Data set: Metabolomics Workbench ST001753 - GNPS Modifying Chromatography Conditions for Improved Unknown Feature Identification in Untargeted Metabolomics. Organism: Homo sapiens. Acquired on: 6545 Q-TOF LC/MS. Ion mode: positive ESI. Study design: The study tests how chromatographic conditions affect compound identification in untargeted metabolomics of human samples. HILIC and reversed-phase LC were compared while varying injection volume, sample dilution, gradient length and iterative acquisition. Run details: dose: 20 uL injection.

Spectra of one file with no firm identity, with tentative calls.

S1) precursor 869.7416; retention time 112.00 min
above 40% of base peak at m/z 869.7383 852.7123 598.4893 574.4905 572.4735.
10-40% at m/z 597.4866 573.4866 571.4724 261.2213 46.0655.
Composition C55H98NO6+; not identified further. What was isolated is the M+1 isotope of that ion.

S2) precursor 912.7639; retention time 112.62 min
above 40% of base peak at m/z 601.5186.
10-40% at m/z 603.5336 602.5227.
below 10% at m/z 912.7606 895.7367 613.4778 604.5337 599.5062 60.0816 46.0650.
Best ion formula, uncertain: C57H102NO7+.
Peaks: 601.5186 C39H69O4+ | 603.5336 C39H71O4+ | 895.7367 C57H99O7+ (NH3 lost) | 912.7606 C57H102NO7+ (precursor)

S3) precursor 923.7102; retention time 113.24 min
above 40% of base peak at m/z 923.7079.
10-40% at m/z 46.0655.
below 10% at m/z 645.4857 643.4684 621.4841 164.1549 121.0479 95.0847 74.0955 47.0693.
Composition C59H96NaO6+; not identified further. Another ion of the same compound would help confirm this.

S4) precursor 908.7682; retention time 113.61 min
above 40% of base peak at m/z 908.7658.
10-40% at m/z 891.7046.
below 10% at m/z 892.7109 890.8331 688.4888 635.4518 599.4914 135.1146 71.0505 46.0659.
Best ion formula, uncertain: C58H102NO6+.

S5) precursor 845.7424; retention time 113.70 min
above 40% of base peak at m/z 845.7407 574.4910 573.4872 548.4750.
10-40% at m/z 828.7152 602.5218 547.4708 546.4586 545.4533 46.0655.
Losses from the precursor: NH3 to 828.7152. Low-mass fragments fit 46.0655 C2H8N+. No confident formula. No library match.

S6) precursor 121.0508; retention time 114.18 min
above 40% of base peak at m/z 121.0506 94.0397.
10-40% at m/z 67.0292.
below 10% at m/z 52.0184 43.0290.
[M+H]+ of C5H4N4, probably Purine, c1ncc2nc[nH]c2n1.
Candidates for C5H4N4 [M+H]+, with the chance of each: Purine, c1ncc2nc[nH]c2n1: 86% | none of these: 14%
Peaks: 52.0184 C3H2N+ (C2H3N3 lost) | 67.0292 C3H3N2+ (C2H2N2 lost) | 94.0397 C4H4N3+ (HCN lost) | 121.0506 C5H5N4+ (precursor)

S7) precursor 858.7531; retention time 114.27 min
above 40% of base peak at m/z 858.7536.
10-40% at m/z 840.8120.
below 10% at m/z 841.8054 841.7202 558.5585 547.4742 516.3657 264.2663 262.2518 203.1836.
Best ion formula, uncertain: C54H100NO6+.

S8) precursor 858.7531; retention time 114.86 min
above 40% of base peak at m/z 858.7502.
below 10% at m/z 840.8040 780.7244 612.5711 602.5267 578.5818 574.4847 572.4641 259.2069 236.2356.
Best ion formula, uncertain: C54H100NO6+.

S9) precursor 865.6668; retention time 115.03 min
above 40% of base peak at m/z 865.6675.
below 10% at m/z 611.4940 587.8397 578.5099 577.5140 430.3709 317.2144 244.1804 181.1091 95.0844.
Composition C53H94KO6+; not identified further. Another ion of the same compound would help confirm this.

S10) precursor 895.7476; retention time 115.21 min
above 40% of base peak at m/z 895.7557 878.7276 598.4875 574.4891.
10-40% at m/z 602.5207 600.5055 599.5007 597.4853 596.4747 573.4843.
No confident formula. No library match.

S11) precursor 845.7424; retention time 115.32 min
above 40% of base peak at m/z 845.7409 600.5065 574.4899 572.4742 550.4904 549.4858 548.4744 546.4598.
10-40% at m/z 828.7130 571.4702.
No confident formula. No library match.

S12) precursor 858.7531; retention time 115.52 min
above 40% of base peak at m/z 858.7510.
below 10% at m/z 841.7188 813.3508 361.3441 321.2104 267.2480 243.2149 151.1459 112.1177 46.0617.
Best ion formula, uncertain: C54H100NO6+.

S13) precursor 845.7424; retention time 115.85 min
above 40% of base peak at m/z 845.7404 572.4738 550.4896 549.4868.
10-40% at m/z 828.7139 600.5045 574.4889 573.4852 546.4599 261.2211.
Losses from the precursor: NH3 to 828.7139. No confident formula. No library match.

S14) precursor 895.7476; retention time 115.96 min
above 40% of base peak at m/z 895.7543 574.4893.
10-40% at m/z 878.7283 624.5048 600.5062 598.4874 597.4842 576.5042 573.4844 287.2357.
No confident formula. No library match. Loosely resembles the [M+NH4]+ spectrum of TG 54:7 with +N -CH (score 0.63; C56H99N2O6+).

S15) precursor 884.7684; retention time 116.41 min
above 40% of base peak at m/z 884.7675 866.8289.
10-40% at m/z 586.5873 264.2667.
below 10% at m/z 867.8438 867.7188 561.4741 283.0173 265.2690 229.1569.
Best ion formula, uncertain: C56H102NO6+. A better scan would help confirm this.
